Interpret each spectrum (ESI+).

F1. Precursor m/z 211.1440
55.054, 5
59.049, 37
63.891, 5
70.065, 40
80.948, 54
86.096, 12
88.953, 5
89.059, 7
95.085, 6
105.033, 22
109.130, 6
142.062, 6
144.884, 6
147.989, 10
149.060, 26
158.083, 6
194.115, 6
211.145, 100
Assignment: Ion formula C11H19N2O2+; adduct and structure open. Estimated probability 0.95. RT = 1.9 min.
Fragment ions: 55.054 C4H7+ (loss of C7H12N2O2); 59.049 C3H7O+ (loss of C8H12N2O); 70.065 C4H8N+ (loss of C7H11NO2); 86.096 C5H12N+ (loss of C6H7NO2); 95.085 C7H11+ (loss of C4H8N2O2); 105.033 C7H5O+ (loss of C4H14N2O); 211.145 precursor

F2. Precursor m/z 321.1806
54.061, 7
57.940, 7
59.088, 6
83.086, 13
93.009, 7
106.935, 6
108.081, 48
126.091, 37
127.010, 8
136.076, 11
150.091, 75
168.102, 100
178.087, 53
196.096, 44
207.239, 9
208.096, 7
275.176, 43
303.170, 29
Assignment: C17H25N2O4+; most likely C17H24N2O4 as [M+H]+. No structure assigned. Estimated probability 0.90. RT = 2.1 min.
Fragment ions: 83.086 C6H11+; 93.009 C4HN2O+; 108.081 C7H10N+; 126.091 C7H12NO+ (loss of C10H13NO3); 136.076 C8H10NO+ (loss of C9H15NO3); 150.091 C9H12NO+ (loss of C8H13NO3); 168.102 C9H14NO2+ (loss of C8H11NO2); 196.096 C10H14NO3+ (loss of C7H11NO); 208.096 C11H14NO3+ (loss of C6H11NO); 275.176 C16H23N2O2+ (loss of CH2O2); 303.170 C17H23N2O3+ (loss of H2O)

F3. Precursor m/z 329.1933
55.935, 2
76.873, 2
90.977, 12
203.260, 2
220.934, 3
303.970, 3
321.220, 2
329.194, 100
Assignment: Ion formula C15H30NaO6+; adduct and structure open. This ion alone may not settle the call. RT = 2.1 min

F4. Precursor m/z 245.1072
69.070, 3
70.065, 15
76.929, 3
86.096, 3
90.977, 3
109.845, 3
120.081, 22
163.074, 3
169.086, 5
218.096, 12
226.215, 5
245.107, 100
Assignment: Best ion formula, uncertain: C17H13N2+. RT = 2.1 min

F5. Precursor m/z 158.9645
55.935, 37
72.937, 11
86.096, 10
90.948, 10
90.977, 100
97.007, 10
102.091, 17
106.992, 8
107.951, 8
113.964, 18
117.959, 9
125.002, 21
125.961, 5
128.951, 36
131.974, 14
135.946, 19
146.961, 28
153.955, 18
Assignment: Reads as inorganic or metal-containing ion. Estimated probability 0.80. RT = 2.1 min

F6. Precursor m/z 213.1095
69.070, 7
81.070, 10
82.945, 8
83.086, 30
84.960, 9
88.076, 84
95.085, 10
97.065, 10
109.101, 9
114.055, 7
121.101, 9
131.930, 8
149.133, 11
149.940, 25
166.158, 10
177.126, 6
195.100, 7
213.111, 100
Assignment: No annotation. RT = 2.2 min

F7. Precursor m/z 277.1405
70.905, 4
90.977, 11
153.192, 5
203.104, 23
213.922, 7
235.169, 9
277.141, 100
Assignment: Best ion formula, uncertain: C14H22NaO4+. RT = 2.2 min

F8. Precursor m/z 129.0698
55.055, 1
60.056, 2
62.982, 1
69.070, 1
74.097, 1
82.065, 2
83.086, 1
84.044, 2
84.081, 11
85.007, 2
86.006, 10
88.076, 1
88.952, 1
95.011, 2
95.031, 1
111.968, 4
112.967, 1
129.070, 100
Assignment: Unknown. RT = 2.2 min

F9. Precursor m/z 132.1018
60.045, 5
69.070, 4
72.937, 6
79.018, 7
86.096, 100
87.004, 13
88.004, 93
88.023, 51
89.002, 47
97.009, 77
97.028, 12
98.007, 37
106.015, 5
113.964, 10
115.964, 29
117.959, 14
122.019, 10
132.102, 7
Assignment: C6H14NO2+; most likely C6H13NO2 as [M+H]+. No structure assigned. Much of the strong signal is not assigned to this ion. RT = 2.2 min

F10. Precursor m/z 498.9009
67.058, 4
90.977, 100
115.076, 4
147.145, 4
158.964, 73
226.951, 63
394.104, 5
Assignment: Reads as salt cluster ion (C7H3O10F6Na6+). Estimated probability 0.96. RT = 2.2 min

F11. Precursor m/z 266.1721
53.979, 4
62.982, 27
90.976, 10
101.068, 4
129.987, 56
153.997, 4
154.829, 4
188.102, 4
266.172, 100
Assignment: Ion formula C13H25NNaO3+; adduct and structure open. This ion alone may not settle the call. RT = 2.2 min

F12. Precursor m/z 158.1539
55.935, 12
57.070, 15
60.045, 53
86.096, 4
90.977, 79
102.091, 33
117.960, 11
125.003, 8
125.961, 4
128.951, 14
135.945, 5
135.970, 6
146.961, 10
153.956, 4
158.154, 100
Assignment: Ion formula C9H20NO+; adduct and structure open. This scan alone may not settle the call. RT = 2.3 min

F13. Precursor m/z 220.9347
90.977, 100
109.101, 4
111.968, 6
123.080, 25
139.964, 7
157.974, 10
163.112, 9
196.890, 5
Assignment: Reads as inorganic or metal-containing ion. Estimated probability 0.80. RT = 2.3 min

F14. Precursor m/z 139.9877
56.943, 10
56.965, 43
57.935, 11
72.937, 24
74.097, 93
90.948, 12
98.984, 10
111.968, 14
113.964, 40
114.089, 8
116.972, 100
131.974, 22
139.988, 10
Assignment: Reads as inorganic or metal-containing ion. Estimated probability 0.80. RT = 2.3 min

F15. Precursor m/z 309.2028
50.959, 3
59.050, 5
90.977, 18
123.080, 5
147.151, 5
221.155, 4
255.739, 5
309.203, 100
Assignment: Neutral losses: C6H10O5 to 147.151. RT = 2.3 min

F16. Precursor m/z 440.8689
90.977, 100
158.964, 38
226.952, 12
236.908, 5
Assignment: Reads as inorganic or metal-containing ion. Estimated probability 0.80. RT = 2.4 min

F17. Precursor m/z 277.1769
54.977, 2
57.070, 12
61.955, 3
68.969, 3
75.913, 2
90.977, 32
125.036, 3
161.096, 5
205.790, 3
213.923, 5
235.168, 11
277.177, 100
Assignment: Ion formula C15H26NaO3+; adduct and structure open. This ion alone may not settle the call. RT = 2.4 min

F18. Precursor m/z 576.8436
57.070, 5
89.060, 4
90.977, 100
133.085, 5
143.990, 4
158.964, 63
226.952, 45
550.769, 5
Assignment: Reads as inorganic or metal-containing ion. Estimated probability 0.80. RT = 2.4 min

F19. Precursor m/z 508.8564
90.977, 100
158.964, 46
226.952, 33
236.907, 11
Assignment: Reads as inorganic or metal-containing ion. Estimated probability 0.80. RT = 2.4 min

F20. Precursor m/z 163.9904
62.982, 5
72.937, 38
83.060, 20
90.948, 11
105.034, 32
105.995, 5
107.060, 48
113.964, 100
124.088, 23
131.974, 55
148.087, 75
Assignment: Reads as inorganic or metal-containing ion. Estimated probability 0.80. RT = 2.4 min

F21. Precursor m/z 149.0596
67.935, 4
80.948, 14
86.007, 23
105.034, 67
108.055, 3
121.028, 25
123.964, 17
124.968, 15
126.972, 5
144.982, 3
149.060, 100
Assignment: Best ion formula, uncertain: C9H9O2+. Estimated probability 0.67. RT = 2.5 min.
Ranked candidates: 2-Hydroxyethyl benzoate, O=C(OCCO)c1ccccc1 as [M+H-H2O]+: 0.23; Vinyl benzoate, C=COC(=O)c1ccccc1 as [M+H]+: 0.19; not listed: 0.58
Fragment ions: 105.034 C7H5O+ (loss of C2H4O); 121.028 C7H5O2+ (loss of C2H4); 149.060 precursor

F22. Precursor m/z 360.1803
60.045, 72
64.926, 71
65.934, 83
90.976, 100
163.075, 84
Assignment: Best ion formula, uncertain: C20H26NO5+. RT = 2.5 min

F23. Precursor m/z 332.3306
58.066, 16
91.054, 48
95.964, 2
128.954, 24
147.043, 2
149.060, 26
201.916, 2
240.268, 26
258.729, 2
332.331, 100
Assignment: Unassigned. RT = 2.5 min

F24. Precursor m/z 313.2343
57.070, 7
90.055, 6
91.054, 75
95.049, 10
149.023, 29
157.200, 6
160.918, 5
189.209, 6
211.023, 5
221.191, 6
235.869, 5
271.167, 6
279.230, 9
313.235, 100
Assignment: Tentative formulas, best first: C16H34NaO4+, score 0.09. RT = 2.6 min

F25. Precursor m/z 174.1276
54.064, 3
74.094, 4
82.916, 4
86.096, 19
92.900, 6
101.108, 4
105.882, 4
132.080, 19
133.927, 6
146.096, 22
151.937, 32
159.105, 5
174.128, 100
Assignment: C12H16N+; most likely C12H15N as [M+H]+. No structure assigned. Estimated probability 0.89. RT = 2.6 min.
Ranked candidates: Julolidine, c1cc2c3c(c1)CCCN3CCC2 as [M+H]+: 0.17; 2,3,3a,4,5,6-hexahydro-1H-benzo[de]quinoline, c1cc2c3c(c1)NCCC3CCC2 as [M+H]+: 0.05; Pentedrone, CCCC(NC)C(=O)c1ccccc1 as [M+H-H2O]+: 0.05; not listed: 0.73
Fragment ions: 86.096 C5H12N+ (loss of C7H4); 132.080 C9H10N+ (loss of C3H6); 146.096 C10H12N+ (loss of C2H4); 159.105 C11H13N+•; 174.128 precursor

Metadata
Acquired on: Q Exactive
Study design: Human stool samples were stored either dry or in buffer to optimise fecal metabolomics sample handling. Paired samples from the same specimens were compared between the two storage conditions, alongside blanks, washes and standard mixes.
Run type: blank
Method: C18 RP UHPLC positive, Q Exactive
Study: Neurogerm Core buffer-stored samples.
MassIVE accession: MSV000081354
